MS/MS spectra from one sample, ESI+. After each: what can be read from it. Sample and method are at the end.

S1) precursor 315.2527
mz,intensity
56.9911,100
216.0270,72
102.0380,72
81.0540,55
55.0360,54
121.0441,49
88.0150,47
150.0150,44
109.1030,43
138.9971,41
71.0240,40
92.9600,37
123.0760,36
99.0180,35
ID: Tentative composition C18H35O4+. A better scan would help confirm this. Some main peaks are unassigned, so the spectrum may be mixed. RT 50.4 min.

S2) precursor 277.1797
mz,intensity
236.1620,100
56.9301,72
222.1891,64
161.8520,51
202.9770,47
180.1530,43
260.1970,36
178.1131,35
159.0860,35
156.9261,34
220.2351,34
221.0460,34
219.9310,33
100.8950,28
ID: Tentative composition C17H25O3+. Another ion of the same compound would help confirm this. Some main peaks are unassigned, so the spectrum may be mixed. RT 50.4 min.

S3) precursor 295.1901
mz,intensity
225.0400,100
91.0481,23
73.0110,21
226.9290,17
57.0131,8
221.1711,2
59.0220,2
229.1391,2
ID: Likely siloxane background ion. A better scan would help confirm this. RT 50.4 min.

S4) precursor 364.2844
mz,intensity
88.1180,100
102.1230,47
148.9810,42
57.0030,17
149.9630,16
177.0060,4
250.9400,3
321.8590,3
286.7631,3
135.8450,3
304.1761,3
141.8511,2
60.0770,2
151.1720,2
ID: Tentative composition C22H38NO3+. A better scan would help confirm this. Some main peaks are unassigned, so the spectrum may be mixed. RT 50.4 min.

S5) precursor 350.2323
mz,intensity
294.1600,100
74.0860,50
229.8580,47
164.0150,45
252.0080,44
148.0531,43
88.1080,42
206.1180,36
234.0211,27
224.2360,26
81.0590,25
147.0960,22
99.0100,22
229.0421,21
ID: Tentative composition C20H32NO4+. Some main peaks are unassigned, so the spectrum may be mixed. RT 50.4 min.

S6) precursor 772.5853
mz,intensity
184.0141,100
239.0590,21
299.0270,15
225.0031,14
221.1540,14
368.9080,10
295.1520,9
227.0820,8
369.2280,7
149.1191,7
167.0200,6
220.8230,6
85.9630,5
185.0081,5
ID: Tentative composition C43H83NO8P+. RT 50.4 min.
Peak assignments: 227.0820: C11H16O3P+

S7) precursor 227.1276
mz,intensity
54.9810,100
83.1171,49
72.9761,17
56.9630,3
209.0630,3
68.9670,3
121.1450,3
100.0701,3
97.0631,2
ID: The ion is C12H19O4+. A better scan would help confirm this. Some main peaks are unassigned, so the spectrum may be mixed. RT 50.4 min.

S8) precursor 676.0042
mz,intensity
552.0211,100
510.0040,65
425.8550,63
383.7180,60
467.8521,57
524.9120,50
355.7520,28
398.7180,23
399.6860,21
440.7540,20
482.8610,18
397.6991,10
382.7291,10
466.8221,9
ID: Likely inorganic or metal-containing ion. RT 50.4 min.

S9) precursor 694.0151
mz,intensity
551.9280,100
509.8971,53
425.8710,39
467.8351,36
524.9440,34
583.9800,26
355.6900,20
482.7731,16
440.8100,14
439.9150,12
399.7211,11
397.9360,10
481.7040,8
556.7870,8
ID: Likely inorganic or metal-containing ion. RT 50.5 min.

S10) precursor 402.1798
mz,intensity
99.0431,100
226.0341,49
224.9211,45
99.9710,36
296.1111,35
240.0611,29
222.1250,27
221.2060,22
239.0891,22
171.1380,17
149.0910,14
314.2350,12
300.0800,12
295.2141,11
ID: No confident match or formula. RT 50.5 min.

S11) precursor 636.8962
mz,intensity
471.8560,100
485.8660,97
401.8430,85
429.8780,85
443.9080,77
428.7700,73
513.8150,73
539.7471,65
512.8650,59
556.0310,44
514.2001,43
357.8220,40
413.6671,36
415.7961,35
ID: Likely inorganic or metal-containing ion. RT 50.5 min.

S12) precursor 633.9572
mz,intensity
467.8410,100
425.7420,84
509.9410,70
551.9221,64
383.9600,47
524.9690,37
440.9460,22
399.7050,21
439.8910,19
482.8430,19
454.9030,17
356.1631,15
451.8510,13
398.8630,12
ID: Likely inorganic or metal-containing ion. RT 50.5 min.

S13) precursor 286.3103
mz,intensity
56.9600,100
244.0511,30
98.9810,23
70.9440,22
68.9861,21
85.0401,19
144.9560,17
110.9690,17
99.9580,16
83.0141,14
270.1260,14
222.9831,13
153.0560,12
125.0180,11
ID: Tentative composition C18H40NO+. Some main peaks are unassigned, so the spectrum may be mixed. RT 50.5 min.

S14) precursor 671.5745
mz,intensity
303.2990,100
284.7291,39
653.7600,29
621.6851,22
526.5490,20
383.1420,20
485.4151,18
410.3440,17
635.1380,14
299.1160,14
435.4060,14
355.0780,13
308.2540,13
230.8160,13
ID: Tentative composition C45H76NaO2+. Another ion of the same compound would help confirm this. RT 50.5 min.

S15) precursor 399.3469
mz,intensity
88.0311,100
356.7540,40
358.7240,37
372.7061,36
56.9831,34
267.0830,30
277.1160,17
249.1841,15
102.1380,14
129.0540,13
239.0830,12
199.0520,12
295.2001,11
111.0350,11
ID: Tentative composition C24H47O4+. Some main peaks are unassigned, so the spectrum may be mixed. RT 50.5 min.

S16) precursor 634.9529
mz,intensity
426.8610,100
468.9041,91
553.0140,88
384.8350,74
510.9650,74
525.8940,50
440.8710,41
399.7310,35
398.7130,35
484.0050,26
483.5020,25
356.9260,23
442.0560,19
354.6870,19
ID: Likely inorganic or metal-containing ion. RT 50.5 min.

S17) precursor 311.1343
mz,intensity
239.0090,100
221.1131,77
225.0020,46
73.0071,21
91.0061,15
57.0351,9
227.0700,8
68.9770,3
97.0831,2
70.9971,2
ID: Likely siloxane background ion. A better scan would help confirm this. RT 50.5 min.

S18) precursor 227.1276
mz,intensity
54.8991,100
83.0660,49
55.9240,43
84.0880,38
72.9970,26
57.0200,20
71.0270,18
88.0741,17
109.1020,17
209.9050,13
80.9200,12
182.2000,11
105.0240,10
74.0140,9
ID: The ion is C12H19O4+. A better scan would help confirm this. Some main peaks are unassigned, so the spectrum may be mixed. RT 50.5 min.

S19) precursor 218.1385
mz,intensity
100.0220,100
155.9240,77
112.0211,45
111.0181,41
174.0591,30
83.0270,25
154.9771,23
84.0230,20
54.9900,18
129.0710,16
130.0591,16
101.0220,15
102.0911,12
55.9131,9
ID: Tentative composition C10H20NO4+. Some main peaks are unassigned, so the spectrum may be mixed. RT 50.5 min.

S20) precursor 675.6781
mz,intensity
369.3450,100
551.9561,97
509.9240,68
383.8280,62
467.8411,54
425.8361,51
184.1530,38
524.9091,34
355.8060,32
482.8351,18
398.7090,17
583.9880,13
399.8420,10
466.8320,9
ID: Likely inorganic or metal-containing ion. RT 50.5 min.

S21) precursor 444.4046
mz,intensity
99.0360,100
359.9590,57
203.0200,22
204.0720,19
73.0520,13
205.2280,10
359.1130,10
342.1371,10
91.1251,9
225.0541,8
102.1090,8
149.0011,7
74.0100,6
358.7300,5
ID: Tentative composition C26H54NO4+. Some main peaks are unassigned, so the spectrum may be mixed. RT 50.5 min.

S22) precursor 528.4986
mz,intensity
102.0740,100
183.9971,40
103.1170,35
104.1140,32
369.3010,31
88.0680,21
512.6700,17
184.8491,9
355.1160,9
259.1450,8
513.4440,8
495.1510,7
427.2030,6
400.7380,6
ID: Tentative composition C32H66NO4+. Some main peaks are unassigned, so the spectrum may be mixed. RT 50.5 min.

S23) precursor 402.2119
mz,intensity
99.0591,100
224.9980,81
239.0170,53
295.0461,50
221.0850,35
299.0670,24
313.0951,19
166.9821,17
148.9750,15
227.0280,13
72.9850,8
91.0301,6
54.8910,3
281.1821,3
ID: Likely siloxane background ion. A better scan would help confirm this. RT 50.5 min.

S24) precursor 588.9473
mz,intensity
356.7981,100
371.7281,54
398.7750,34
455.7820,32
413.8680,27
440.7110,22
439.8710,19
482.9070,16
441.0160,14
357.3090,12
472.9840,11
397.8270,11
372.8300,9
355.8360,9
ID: Likely inorganic or metal-containing ion. RT 50.5 min.

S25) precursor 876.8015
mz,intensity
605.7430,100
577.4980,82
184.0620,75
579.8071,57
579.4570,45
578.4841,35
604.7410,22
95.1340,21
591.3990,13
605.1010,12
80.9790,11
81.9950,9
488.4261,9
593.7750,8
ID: Tentative composition C55H106NO6+. RT 50.5 min.

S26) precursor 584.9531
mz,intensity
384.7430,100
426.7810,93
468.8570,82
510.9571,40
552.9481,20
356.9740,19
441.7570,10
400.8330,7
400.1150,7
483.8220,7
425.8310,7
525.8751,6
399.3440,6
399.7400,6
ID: Likely inorganic or metal-containing ion. RT 50.5 min.

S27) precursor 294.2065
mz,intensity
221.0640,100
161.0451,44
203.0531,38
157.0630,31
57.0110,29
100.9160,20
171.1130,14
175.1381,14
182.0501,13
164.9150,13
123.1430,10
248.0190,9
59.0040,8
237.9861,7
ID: Tentative composition C17H28NO3+. Some main peaks are unassigned, so the spectrum may be mixed. RT 50.5 min.

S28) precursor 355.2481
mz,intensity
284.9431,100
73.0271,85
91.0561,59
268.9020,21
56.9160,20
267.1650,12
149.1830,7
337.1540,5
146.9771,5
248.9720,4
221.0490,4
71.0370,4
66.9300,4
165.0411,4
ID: Likely siloxane background ion. A better scan would help confirm this. RT 50.5 min.

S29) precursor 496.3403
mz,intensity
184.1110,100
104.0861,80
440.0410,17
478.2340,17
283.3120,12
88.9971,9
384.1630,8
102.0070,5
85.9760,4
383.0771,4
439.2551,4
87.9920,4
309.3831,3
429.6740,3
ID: Tentative composition C24H51NO7P+. A better scan would help confirm this. RT 50.5 min.

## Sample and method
Organism: Homo sapiens
Acquired on: Orbitrap Eclipse
Preparation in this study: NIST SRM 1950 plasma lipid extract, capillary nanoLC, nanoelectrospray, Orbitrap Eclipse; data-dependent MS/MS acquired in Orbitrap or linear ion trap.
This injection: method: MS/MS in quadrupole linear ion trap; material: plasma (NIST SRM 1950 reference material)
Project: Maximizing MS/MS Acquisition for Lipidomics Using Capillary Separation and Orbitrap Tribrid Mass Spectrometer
Keywords: lipidomics, nanoLC, tribrid instrument
